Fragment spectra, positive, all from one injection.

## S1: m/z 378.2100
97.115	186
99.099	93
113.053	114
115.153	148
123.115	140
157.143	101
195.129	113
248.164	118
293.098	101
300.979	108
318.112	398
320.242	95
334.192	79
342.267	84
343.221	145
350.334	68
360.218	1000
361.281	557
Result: Ion formula probably C17H32NO8+. This scan alone may not settle the call. tR 1927 s.

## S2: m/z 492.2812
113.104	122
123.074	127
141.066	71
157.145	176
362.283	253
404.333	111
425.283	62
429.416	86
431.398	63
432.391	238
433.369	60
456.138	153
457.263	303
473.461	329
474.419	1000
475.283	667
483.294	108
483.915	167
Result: Fragments with one fitting formula: 157.145 C7H17N4+, 141.066 C6H9N2O2+. tR 544 s.

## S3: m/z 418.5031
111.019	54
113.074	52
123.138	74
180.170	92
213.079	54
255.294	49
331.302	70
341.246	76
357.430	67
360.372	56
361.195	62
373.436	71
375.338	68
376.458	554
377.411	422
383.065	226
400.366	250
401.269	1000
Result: Precursor loses C3H6 to 376.458. Fragments with one fitting formula: 111.019 C4H3N2O2+. tR 681 s.

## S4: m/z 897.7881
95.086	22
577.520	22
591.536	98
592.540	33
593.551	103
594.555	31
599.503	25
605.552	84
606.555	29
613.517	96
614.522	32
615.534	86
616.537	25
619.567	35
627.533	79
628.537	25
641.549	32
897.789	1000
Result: Main product ions: 641.549 C40H74NaO4+, 627.533 C39H72NaO4+, 613.517 C38H70NaO4+, 599.503 C37H68NaO4+, 591.536 C38H71O4+, 577.520 C37H69O4+. C56H106NaO6+; most likely C56H106O6 as [M+Na]+. No structure assigned. Likely class: Glycerolipids. Estimated probability 0.82. tR 1760 s.

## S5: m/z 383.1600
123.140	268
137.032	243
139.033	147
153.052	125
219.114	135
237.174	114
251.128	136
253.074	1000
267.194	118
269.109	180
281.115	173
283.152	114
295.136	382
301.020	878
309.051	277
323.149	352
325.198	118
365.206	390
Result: Ion formula probably C21H23N2O5+. tR 165 s.

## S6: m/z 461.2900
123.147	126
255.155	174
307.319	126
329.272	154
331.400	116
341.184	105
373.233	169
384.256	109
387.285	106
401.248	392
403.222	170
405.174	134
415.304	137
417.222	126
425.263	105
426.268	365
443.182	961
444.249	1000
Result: Ion formula probably C27H41O6+. The call may need more than this one scan. tR 36 s.

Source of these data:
Acquired on: LTQ Velos ETD
Sample: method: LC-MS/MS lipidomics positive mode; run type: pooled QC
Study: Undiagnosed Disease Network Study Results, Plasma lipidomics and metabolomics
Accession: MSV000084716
